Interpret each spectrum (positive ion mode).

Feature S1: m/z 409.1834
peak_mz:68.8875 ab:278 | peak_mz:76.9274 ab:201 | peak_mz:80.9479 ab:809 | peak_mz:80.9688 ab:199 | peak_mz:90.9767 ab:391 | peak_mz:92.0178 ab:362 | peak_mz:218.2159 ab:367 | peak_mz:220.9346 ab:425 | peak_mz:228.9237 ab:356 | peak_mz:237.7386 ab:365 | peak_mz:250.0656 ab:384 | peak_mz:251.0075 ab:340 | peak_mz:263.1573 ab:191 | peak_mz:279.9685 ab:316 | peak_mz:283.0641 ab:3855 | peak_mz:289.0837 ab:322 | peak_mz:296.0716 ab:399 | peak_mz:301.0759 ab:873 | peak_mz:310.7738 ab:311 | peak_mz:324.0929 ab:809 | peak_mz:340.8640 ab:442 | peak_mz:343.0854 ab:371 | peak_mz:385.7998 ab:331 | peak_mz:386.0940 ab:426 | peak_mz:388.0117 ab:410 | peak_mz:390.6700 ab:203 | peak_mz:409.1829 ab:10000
Ion formula probably C16H34KO9+. This ion alone may not settle the call. Energy setting: 20.

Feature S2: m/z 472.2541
peak_mz:89.0591 ab:431 ion:C4H9O2+ | peak_mz:107.0487 ab:2507 ion:C7H7O+ | peak_mz:142.9383 ab:371 | peak_mz:149.0593 ab:10000 ion:C9H9O2+ | peak_mz:150.0626 ab:520 | peak_mz:167.0700 ab:7812 ion:C9H11O3+ | peak_mz:168.0729 ab:442 | peak_mz:295.2247 ab:639 | peak_mz:296.1257 ab:1016 ion:C15H20O6+• | peak_mz:296.2215 ab:4326 | peak_mz:297.2248 ab:596 | peak_mz:339.2682 ab:343 | peak_mz:431.2463 ab:598 | peak_mz:449.2572 ab:411
C23H38NO9+; most likely C23H34O9 as [M+NH4]+. No structure assigned. Energy setting: 20.
Structure candidates for C23H34O9 [M+NH4]+, most likely first: 0.19 CC(C)(C)c1cc(CCC(=O)OC2OC(C(=O)O)C(O)C(O)C2O)cc(C(C)(C)C)c1O (in silico) | 0.81 none of these

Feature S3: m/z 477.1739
peak_mz:89.0597 ab:428 ion:C4H9O2+ | peak_mz:133.0861 ab:606 ion:C6H13O3+ | peak_mz:301.1415 ab:10000 ion:C16H22NaO4+ | peak_mz:460.2855 ab:408 | peak_mz:477.1739 ab:2976 ion:C22H30NaO10+ (precursor)
Ion formula probably C22H30NaO10+. This scan alone may not settle the call. Energy setting: 20.

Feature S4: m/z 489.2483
peak_mz:80.9477 ab:380 | peak_mz:84.9560 ab:302 | peak_mz:90.9765 ab:321 | peak_mz:282.9049 ab:679 | peak_mz:313.2162 ab:10000 ion:C21H29O2+ | peak_mz:350.8929 ab:515 | peak_mz:418.9942 ab:356 | peak_mz:424.9265 ab:304 | peak_mz:471.2380 ab:304 | peak_mz:472.1641 ab:312 | peak_mz:489.2485 ab:4336 ion:C27H37O8+ (precursor)
Ion formula probably C27H37O8+. This scan alone may not settle the call. Energy setting: 20.

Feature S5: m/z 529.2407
peak_mz:353.2087 ab:10000 ion:C21H30NaO3+ | peak_mz:529.2408 ab:2585 ion:C27H38NaO9+ (precursor)
Ion formula probably C27H38NaO9+. This scan alone may not settle the call. Energy setting: 20.

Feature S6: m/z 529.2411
peak_mz:178.2267 ab:364 | peak_mz:353.2090 ab:10000 ion:C21H30NaO3+ | peak_mz:529.2418 ab:2854 ion:C27H38NaO9+ (precursor)
Ion formula probably C27H38NaO9+. This scan alone may not settle the call. Energy setting: 20.

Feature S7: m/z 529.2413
peak_mz:80.9477 ab:392 | peak_mz:178.2276 ab:424 | peak_mz:353.2088 ab:10000 ion:C21H30NaO3+ | peak_mz:529.2407 ab:2383 ion:C27H38NaO9+ (precursor)
Ion formula probably C27H38NaO9+. This scan alone may not settle the call. Energy setting: 20.

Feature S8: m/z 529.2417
peak_mz:90.9763 ab:324 | peak_mz:241.2975 ab:323 | peak_mz:334.6558 ab:313 | peak_mz:353.2092 ab:10000 ion:C21H30NaO3+ | peak_mz:353.2346 ab:330 | peak_mz:515.3885 ab:310 | peak_mz:529.2419 ab:2859 ion:C27H38NaO9+ (precursor)
Ion formula probably C27H38NaO9+. Energy setting: 20.

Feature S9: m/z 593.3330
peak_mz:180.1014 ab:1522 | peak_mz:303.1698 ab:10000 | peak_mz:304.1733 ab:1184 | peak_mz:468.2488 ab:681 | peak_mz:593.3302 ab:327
Composition C33H45N4O6+; not identified further. Energy setting: 20.

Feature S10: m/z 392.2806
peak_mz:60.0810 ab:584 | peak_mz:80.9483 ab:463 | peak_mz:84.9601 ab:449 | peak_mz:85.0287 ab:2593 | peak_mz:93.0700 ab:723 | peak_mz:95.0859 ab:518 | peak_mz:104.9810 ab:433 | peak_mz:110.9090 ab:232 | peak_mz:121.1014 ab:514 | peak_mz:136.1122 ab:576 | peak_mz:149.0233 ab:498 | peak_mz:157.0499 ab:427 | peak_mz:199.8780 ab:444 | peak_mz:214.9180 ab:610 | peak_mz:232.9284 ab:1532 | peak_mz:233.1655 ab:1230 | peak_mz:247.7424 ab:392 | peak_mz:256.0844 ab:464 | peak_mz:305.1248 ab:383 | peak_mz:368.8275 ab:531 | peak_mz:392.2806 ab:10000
Ion formula probably C23H38NO4+. This scan alone may not settle the call. Energy setting: 25.

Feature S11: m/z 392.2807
peak_mz:57.0700 ab:354 ion:C4H9+ | peak_mz:60.0809 ab:1175 ion:C3H10N+ | peak_mz:80.9480 ab:487 | peak_mz:85.0287 ab:4531 ion:C4H5O2+ | peak_mz:93.0700 ab:524 ion:C7H9+ | peak_mz:95.0858 ab:429 ion:C7H11+ | peak_mz:107.0856 ab:551 ion:C8H11+ | peak_mz:113.0598 ab:542 ion:C6H9O2+ | peak_mz:121.1014 ab:367 ion:C9H13+ | peak_mz:132.8331 ab:368 | peak_mz:135.1171 ab:516 ion:C10H15+ | peak_mz:144.1022 ab:381 ion:C7H14NO2+ | peak_mz:147.1176 ab:377 ion:C11H15+ | peak_mz:149.0235 ab:680 ion:C8H5O3+ | peak_mz:187.1486 ab:461 ion:C14H19+ | peak_mz:189.1639 ab:671 ion:C14H21+ | peak_mz:197.8010 ab:344 | peak_mz:213.1644 ab:358 ion:C16H21+ | peak_mz:214.1540 ab:358 | peak_mz:233.1655 ab:477 | peak_mz:248.1230 ab:357 | peak_mz:250.9395 ab:1376 | peak_mz:280.8477 ab:526 | peak_mz:316.3854 ab:377 | peak_mz:341.8418 ab:659 | peak_mz:345.7849 ab:365 | peak_mz:368.8296 ab:349 | peak_mz:392.2802 ab:10000 ion:C23H38NO4+ (precursor)
C23H38NO4+; most likely C23H37NO4 as [M+H]+. No structure assigned. This scan alone may not settle the call. Energy setting: 25.

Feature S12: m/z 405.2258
peak_mz:88.0394 ab:154 | peak_mz:103.8673 ab:151 | peak_mz:214.9178 ab:175 | peak_mz:359.1183 ab:289 | peak_mz:387.2148 ab:5024 ion:C21H32NaO5+ | peak_mz:405.2256 ab:10000 ion:C21H34NaO6+ (precursor)
C21H34NaO6+; most likely C21H34O6 as [M+Na]+. No structure assigned. This scan alone may not settle the call. Energy setting: 25.

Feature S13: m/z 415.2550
peak_mz:73.0470 ab:586 | peak_mz:80.9480 ab:1035 | peak_mz:89.0601 ab:10000 ion:C4H9O2+ | peak_mz:91.0574 ab:1242 | peak_mz:99.0813 ab:657 ion:C6H11O+ | peak_mz:103.9034 ab:629 | peak_mz:107.0229 ab:502 | peak_mz:120.1139 ab:637 | peak_mz:125.0205 ab:604 | peak_mz:133.0863 ab:7065 ion:C6H13O3+ | peak_mz:161.0276 ab:578 | peak_mz:177.1124 ab:1320 ion:C8H17O4+ | peak_mz:203.8613 ab:343 | peak_mz:219.2428 ab:706 | peak_mz:220.9349 ab:767 | peak_mz:222.9002 ab:382 | peak_mz:240.9101 ab:729 | peak_mz:251.8997 ab:897 | peak_mz:256.9077 ab:699 | peak_mz:270.2598 ab:643 | peak_mz:330.0804 ab:604 | peak_mz:342.0304 ab:394 | peak_mz:344.9779 ab:1180 | peak_mz:397.3121 ab:852 | peak_mz:401.3720 ab:629
Tentatively Nonaethylene glycol, OCCOCCOCCOCCOCCOCCOCCOCCOCCO (C18H38O10, [M+H]+). This scan alone may not settle the call. Energy setting: 25.
Structure candidates for C18H38O10 [M+H]+, most likely first: 0.69 Nonaethylene glycol, OCCOCCOCCOCCOCCOCCOCCOCCOCCO | 0.31 none of these

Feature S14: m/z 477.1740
peak_mz:80.9479 ab:874 | peak_mz:89.0597 ab:732 ion:C4H9O2+ | peak_mz:133.0859 ab:827 ion:C6H13O3+ | peak_mz:171.0058 ab:317 | peak_mz:301.1415 ab:10000 ion:C16H22NaO4+ | peak_mz:301.2163 ab:301 | peak_mz:477.1751 ab:667 ion:C22H30NaO10+ (precursor)
C22H30NaO10+; most likely C22H30O10 as [M+Na]+. No structure assigned. Energy setting: 25.

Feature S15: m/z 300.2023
peak_mz:56.9648 ab:1183 | peak_mz:62.0600 ab:401 | peak_mz:63.0806 ab:384 | peak_mz:67.0542 ab:492 ion:C5H7+ | peak_mz:69.0698 ab:370 | peak_mz:76.9169 ab:385 | peak_mz:79.0541 ab:638 ion:C6H7+ | peak_mz:84.9597 ab:1382 | peak_mz:85.0284 ab:929 ion:C4H5O2+ | peak_mz:87.0438 ab:323 | peak_mz:89.0599 ab:10000 ion:C4H9O2+ | peak_mz:91.0544 ab:448 ion:C7H7+ | peak_mz:93.0699 ab:474 ion:C7H9+ | peak_mz:95.0857 ab:354 | peak_mz:100.0758 ab:355 | peak_mz:100.1192 ab:403 | peak_mz:101.9499 ab:1024 | peak_mz:111.8694 ab:431 | peak_mz:119.9605 ab:698 | peak_mz:137.9709 ab:934 | peak_mz:158.9274 ab:455 | peak_mz:162.0503 ab:362 | peak_mz:163.8851 ab:927 | peak_mz:165.0909 ab:534 ion:C10H13O2+ | peak_mz:178.2264 ab:803 | peak_mz:197.2316 ab:369 | peak_mz:230.2113 ab:302 | peak_mz:277.0521 ab:441
Tentatively Hexaethylene glycol, OCCOCCOCCOCCOCCOCCO (C12H26O7, [M+NH4]+). Likely class: Organooxygen compounds. This scan alone may not settle the call. Energy setting: 50.
Structure candidates for C12H26O7 [M+NH4]+, most likely first: 0.59 Hexaethylene glycol, OCCOCCOCCOCCOCCOCCO | 0.41 none of these

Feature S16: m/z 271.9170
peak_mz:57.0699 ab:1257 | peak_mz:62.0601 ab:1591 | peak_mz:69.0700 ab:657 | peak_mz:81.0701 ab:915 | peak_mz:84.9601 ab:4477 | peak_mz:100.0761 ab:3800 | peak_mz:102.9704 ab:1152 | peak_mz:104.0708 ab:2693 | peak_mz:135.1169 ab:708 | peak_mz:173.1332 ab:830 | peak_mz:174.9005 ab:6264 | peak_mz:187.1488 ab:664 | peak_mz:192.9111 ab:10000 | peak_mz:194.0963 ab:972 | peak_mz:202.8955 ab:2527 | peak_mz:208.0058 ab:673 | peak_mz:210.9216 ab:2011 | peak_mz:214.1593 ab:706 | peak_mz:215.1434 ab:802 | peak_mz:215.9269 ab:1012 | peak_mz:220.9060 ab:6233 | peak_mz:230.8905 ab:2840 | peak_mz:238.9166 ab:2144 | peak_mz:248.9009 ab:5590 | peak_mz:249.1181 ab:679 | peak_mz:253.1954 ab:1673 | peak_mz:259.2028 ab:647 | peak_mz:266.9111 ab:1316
Likely inorganic or metal-containing ion. This scan alone may not settle the call. Energy setting: 25.

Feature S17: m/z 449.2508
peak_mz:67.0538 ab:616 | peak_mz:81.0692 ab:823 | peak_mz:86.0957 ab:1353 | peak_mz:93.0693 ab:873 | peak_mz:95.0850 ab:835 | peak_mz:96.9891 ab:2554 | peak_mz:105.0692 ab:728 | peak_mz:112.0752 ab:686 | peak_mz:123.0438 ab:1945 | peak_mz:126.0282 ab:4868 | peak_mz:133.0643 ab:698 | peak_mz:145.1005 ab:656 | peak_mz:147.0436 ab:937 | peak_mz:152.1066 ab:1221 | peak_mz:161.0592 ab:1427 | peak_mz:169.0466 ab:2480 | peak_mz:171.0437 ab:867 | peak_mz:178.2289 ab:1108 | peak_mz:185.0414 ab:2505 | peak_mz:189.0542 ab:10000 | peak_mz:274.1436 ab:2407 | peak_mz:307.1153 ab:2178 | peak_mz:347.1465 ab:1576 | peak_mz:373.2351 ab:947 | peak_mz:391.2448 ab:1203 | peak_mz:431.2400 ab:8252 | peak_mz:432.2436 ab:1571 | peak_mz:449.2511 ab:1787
Neutral losses: H2O to 431.2400. Fragments with one fitting formula: 123.0438 C7H7O2+. Energy setting: 50.

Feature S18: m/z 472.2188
peak_mz:149.0238 ab:10000 ion:C8H5O3+ | peak_mz:167.0341 ab:469 ion:C8H7O4+ | peak_mz:178.2149 ab:368 | peak_mz:197.8642 ab:334 | peak_mz:224.9828 ab:328 | peak_mz:259.1280 ab:333 | peak_mz:303.0225 ab:316 | peak_mz:348.3570 ab:367 | peak_mz:370.0652 ab:368
C22H34NO10+; most likely C22H30O10 as [M+NH4]+. No structure assigned. Energy setting: 40.
Structure candidates for C22H30O10 [M+NH4]+, most likely first: 0.28 CCCCC(CC)COC(=O)c1ccccc1C(=O)OC1OC(C(=O)O)C(O)C(O)C1O | 0.72 none of these

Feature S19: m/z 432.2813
peak_mz:59.9909 ab:413 | peak_mz:66.9544 ab:413 | peak_mz:87.0445 ab:424 ion:C4H7O2+ | peak_mz:89.0600 ab:10000 ion:C4H9O2+ | peak_mz:133.0862 ab:3286 ion:C6H13O3+ | peak_mz:148.9150 ab:449 | peak_mz:160.8566 ab:401 | peak_mz:172.9434 ab:462 | peak_mz:178.2287 ab:748 | peak_mz:186.8279 ab:363 | peak_mz:226.8090 ab:426 | peak_mz:232.9288 ab:486 | peak_mz:243.9349 ab:443 | peak_mz:275.0800 ab:451 | peak_mz:308.8437 ab:430 | peak_mz:325.8160 ab:435 | peak_mz:330.4027 ab:418 | peak_mz:364.8442 ab:461 | peak_mz:392.0979 ab:450 | peak_mz:405.7247 ab:443
Composition C18H42NO10+; not identified further. This scan alone may not settle the call. Energy setting: 40.

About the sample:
Source given for the study: Homo sapiens
Data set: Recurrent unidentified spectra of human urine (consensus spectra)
